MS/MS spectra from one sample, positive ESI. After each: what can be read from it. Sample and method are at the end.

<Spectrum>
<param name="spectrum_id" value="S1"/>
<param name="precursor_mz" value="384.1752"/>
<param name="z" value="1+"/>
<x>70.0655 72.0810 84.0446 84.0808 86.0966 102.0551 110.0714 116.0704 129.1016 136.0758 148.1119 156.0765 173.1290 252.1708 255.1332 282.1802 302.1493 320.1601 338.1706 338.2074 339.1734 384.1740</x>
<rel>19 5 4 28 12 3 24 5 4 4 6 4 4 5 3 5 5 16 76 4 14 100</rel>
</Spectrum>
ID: Neutral losses: CH2O2 to 338.1706, CH2O2 + H2O to 320.1601. Candidate ion formulas, none certain: C17H26N3O7+ (score 0.54, explains 91%). The first would be C17H25N3O7 as [M+H]+. Assuming C17H26N3O7+: fragment formulas: 338.1706 C16H24N3O5+, 320.1601 C16H22N3O4+, 302.1493 C16H20N3O3+, 282.1802 C14H24N3O3+, 255.1332 C12H19N2O4+, 252.1708 C13H22N3O2+, 173.1290 C8H17N2O2+, 156.0765 C6H10N3O2+, 148.1119 C10H14N+, 136.0758 C8H10NO+, 129.1016 C6H13N2O+, 116.0704 C5H10NO2+, 110.0714 C5H8N3+, 86.0966 C5H12N+, 84.0808 C5H10N+, 84.0446 C4H6NO+, 72.0810 C4H10N+, 70.0655 C4H8N+. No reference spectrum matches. RT 1.5 min.

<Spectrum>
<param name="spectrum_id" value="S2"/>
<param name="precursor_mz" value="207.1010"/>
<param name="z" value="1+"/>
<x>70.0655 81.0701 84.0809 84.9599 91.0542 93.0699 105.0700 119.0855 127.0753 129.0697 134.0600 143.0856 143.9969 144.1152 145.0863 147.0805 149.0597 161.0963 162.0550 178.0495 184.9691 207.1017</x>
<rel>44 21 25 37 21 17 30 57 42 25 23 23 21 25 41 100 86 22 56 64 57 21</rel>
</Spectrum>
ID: Neutral losses: CH2O2 to 161.0963, C2H4O2 to 147.0805, CH2O2 + H2O to 143.0856. By mass alone: 143.0856 C11H11+, 129.0697 C10H9+, 119.0855 C9H11+, 105.0700 C8H9+, 93.0699 C7H9+, 91.0542 C7H7+, 84.0809 C5H10N+, 81.0701 C6H9+, 70.0655 C4H8N+. Possible markers: 91.0542 (benzyl or tropylium), 84.0809 (lysine or pipecolate immonium), 70.0655 (proline immonium). Formula: undetermined. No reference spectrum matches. RT 1.6 min.

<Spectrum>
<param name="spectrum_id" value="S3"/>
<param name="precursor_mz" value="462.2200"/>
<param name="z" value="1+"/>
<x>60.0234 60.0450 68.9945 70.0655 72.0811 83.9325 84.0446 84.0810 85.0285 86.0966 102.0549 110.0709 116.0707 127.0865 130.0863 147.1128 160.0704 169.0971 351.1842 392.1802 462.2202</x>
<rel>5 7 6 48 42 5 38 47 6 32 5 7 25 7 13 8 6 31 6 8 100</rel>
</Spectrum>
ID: By mass alone: 116.0707 C5H10NO2+, 102.0549 C4H8NO2+, 86.0966 C5H12N+, 85.0285 C4H5O2+, 84.0810 C5H10N+, 84.0446 C4H6NO+, 72.0811 C4H10N+, 70.0655 C4H8N+, 60.0450 C2H6NO+. Possible markers: 86.0966 (leucine or isoleucine immonium), 84.0810 (lysine or pipecolate immonium), 84.0446 (glutamate or glutamine fragment). Formula: undetermined. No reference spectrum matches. RT 1.6 min.

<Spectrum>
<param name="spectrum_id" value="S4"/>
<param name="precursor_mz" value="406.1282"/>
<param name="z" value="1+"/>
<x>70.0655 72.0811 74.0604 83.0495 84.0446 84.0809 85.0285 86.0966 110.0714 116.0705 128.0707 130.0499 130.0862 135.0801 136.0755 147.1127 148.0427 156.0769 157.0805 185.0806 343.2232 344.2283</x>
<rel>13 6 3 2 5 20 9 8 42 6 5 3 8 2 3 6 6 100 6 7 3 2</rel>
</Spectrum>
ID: By mass alone: 116.0705 C5H10NO2+, 86.0966 C5H12N+, 85.0285 C4H5O2+, 84.0809 C5H10N+, 84.0446 C4H6NO+, 72.0811 C4H10N+, 70.0655 C4H8N+. Possible markers: 84.0809 (lysine or pipecolate immonium). Candidate ion formulas, none certain: C15H24N3O8S+ (score 0.13, explains 97%). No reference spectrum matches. RT 1.6 min.

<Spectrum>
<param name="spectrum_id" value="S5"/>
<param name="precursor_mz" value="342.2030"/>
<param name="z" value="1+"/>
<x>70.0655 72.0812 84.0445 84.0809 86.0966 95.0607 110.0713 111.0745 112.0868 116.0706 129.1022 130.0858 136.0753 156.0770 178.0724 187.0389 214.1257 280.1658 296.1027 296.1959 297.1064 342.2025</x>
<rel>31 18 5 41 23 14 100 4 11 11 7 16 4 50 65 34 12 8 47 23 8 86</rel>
<annotation>"C4H8N+" "C4H10N+" "C4H6NO+" "C5H10N+" "C5H12N+" "C5H7N2+" "C5H8N3+" "" "C5H10N3+" "C5H10NO2+" "C6H13N2O+" "C6H12NO2+" "C8H10NO+" "C6H10N3O2+" "C9H10N2O2+•" "C11H7O3+" "" "C14H22N3O3+ (C2H6O2 lost)" "" "C15H26N3O3+ (CH2O2 lost)" "" "C16H28N3O5+ precursor"</annotation>
</Spectrum>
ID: Tentative composition C16H28N3O5+. RT 1.7 min.

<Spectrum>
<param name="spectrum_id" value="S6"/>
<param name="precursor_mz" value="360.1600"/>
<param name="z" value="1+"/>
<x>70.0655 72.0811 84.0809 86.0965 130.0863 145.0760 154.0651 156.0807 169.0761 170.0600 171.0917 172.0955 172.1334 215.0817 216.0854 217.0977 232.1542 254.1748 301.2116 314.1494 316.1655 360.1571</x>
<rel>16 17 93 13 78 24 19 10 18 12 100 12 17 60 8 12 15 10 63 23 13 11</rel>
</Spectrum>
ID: By mass alone: 156.0807 C11H10N+, 145.0760 C9H9N2+, 86.0965 C5H12N+, 84.0809 C5H10N+, 72.0811 C4H10N+, 70.0655 C4H8N+. Possible markers: 84.0809 (lysine or pipecolate immonium), 70.0655 (proline immonium). Formula: undetermined. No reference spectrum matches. RT 1.7 min.

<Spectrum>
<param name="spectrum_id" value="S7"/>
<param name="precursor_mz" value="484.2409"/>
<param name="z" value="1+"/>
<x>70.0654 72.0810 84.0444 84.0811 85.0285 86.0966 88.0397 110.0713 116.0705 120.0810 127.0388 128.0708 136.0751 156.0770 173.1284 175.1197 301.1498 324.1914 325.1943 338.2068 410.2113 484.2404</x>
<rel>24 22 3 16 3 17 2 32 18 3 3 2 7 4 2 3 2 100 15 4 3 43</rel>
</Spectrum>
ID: By mass alone: 116.0705 C5H10NO2+, 86.0966 C5H12N+, 84.0811 C5H10N+, 72.0810 C4H10N+, 70.0654 C4H8N+. Possible markers: 86.0966 (leucine or isoleucine immonium), 84.0811 (lysine or pipecolate immonium), 70.0654 (proline immonium). Formula: undetermined. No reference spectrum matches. RT 1.8 min.

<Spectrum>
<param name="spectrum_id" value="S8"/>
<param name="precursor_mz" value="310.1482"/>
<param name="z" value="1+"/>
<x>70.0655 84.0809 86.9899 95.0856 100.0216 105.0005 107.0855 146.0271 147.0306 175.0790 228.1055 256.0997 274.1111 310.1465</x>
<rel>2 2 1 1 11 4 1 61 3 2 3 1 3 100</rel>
<annotation>"" "" "" "" "C4H6NS+" "C3H5O2S+" "" "C5H8NO2S+" "" "" "C11H18NO2S+ (C5H6O lost)" "" "" "C16H24NO3S+ precursor"</annotation>
</Spectrum>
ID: Tentative composition C16H24NO3S+. RT 1.9 min.
Chance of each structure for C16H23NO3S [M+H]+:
- CCC(C)(C)c1ccc(OCC2NC(C(=O)O)CS2)cc1 (9%)
- Cc1ccc(C(C)(C)C)c(OCC2NC(C(=O)O)CS2)c1 (8%)
- not listed (83%)

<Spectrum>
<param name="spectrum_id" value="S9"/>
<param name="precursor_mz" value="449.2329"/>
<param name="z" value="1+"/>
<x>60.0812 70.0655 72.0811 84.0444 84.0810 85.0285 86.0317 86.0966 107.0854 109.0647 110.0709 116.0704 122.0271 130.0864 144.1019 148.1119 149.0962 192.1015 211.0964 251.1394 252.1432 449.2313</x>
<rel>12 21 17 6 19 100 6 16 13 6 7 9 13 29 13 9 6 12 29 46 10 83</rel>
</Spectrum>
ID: By mass alone: 148.1119 C10H14N+, 116.0704 C5H10NO2+, 107.0854 C8H11+, 86.0966 C5H12N+, 85.0285 C4H5O2+, 84.0810 C5H10N+, 84.0444 C4H6NO+, 72.0811 C4H10N+, 70.0655 C4H8N+, 60.0812 C3H10N+. Possible markers: 86.0966 (leucine or isoleucine immonium), 85.0285 (the acylcarnitine marker), 84.0810 (lysine or pipecolate immonium). Formula: undetermined. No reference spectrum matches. RT 1.9 min.

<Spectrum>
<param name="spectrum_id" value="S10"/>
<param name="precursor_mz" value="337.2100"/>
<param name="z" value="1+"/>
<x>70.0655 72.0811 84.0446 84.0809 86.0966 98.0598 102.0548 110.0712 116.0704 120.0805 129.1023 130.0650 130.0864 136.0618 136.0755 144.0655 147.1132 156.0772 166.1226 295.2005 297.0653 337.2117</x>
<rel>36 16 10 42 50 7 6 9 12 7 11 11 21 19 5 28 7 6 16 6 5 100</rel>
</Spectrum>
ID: Neutral losses: C2H2O to 295.2005. By mass alone: 144.0655 C6H10NO3+, 130.0650 C9H8N+, 120.0805 C8H10N+, 116.0704 C5H10NO2+, 102.0548 C4H8NO2+, 86.0966 C5H12N+, 84.0809 C5H10N+, 84.0446 C4H6NO+, 72.0811 C4H10N+, 70.0655 C4H8N+. Possible markers: 130.0650 (indole methylene), 86.0966 (leucine or isoleucine immonium), 84.0809 (lysine or pipecolate immonium). Formula: undetermined. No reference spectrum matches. RT 1.9 min.

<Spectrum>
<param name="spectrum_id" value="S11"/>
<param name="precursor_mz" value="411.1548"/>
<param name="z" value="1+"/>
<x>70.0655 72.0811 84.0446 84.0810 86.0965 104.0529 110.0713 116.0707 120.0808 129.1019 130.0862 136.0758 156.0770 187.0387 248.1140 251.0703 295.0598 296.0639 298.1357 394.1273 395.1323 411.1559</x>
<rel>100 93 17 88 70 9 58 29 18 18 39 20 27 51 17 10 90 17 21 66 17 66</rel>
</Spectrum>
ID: Neutral losses: NH3 to 394.1273. By mass alone: 120.0808 C8H10N+, 116.0707 C5H10NO2+, 86.0965 C5H12N+, 84.0810 C5H10N+, 84.0446 C4H6NO+, 72.0811 C4H10N+, 70.0655 C4H8N+. Possible markers: 120.0808 (phenylalanine immonium), 86.0965 (leucine or isoleucine immonium), 84.0810 (lysine or pipecolate immonium). Candidate ion formulas, none certain: C14H27N4O8S+ (score 0.47, explains 93%). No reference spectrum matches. RT 2.0 min.

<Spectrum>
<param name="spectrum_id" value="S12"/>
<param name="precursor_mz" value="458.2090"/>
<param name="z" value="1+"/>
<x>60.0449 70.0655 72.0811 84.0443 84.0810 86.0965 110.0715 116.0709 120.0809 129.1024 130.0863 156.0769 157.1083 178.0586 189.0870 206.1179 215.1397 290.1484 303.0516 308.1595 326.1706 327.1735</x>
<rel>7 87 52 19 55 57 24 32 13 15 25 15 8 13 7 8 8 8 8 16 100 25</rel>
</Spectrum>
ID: By mass alone: 120.0809 C8H10N+, 116.0709 C5H10NO2+, 86.0965 C5H12N+, 84.0810 C5H10N+, 84.0443 C4H6NO+, 72.0811 C4H10N+, 70.0655 C4H8N+, 60.0449 C2H6NO+. Possible markers: 86.0965 (leucine or isoleucine immonium), 84.0810 (lysine or pipecolate immonium), 84.0443 (glutamate or glutamine fragment). Formula: undetermined. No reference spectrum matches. RT 2.0 min.

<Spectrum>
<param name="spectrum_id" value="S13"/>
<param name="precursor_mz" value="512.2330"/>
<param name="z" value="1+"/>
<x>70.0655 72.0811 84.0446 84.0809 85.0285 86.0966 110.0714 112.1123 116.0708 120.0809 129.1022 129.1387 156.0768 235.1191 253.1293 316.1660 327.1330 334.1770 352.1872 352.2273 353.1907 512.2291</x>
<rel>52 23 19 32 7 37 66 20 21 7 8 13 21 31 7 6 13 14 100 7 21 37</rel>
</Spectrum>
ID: By mass alone: 129.1387 C7H17N2+, 120.0809 C8H10N+, 116.0708 C5H10NO2+, 112.1123 C7H14N+, 86.0966 C5H12N+, 85.0285 C4H5O2+, 84.0809 C5H10N+, 84.0446 C4H6NO+, 72.0811 C4H10N+, 70.0655 C4H8N+. Possible markers: 86.0966 (leucine or isoleucine immonium), 84.0809 (lysine or pipecolate immonium), 84.0446 (glutamate or glutamine fragment). Formula: undetermined. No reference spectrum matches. RT 2.0 min.

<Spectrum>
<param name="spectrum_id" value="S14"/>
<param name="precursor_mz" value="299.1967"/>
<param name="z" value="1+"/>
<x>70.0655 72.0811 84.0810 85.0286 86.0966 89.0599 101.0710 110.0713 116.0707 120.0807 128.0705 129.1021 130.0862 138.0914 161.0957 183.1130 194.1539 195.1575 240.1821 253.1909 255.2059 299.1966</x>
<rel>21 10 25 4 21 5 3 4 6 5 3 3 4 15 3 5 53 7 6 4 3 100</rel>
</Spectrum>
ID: Candidate ion formulas, none certain: C15H27N2O4+ (score 0.89, explains 92%). The first would be C15H26N2O4 as [M+H]+. Assuming C15H27N2O4+: assigned ions: 255.2059 C14H27N2O2+, 253.1909 C14H25N2O2+, 194.1539 C12H20NO+, 183.1130 C9H15N2O2+, 161.0957 C11H13O+, 138.0914 C8H12NO+, 130.0862 C6H12NO2+, 129.1021 C6H13N2O+, 128.0705 C6H10NO2+, 120.0807 C8H10N+, 116.0707 C5H10NO2+, 101.0710 C4H9N2O+, 86.0966 C5H12N+, 85.0286 C4H5O2+, 84.0810 C5H10N+, 72.0811 C4H10N+, 70.0655 C4H8N+. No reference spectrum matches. RT 2.0 min.

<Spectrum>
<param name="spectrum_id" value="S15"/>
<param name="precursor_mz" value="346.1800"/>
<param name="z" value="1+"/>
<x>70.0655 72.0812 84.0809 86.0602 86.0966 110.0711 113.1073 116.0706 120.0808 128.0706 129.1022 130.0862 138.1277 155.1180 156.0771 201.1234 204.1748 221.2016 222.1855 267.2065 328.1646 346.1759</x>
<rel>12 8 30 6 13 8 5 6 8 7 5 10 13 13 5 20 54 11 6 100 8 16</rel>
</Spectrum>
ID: By mass alone: 138.1277 C9H16N+, 120.0808 C8H10N+, 116.0706 C5H10NO2+, 113.1073 C6H13N2+, 86.0966 C5H12N+, 86.0602 C4H8NO+, 84.0809 C5H10N+, 72.0812 C4H10N+, 70.0655 C4H8N+. Possible markers: 84.0809 (lysine or pipecolate immonium). Formula: undetermined. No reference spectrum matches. RT 2.1 min.

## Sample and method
Species: Mus musculus
MS platform: Q Exactive
Preparation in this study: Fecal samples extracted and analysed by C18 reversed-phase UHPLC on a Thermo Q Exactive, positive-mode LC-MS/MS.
Method: C18 RP UHPLC, Q Exactive, positive mode
Medium: regular chow diet
Treatment: control (no sleep disruption)
Time: before sleep disruption
Material: feces
Strain: C57BL/6N
Latitude and longitude as deposited: 42.06 N, 87.67 W
Title: ONR MouseStudy
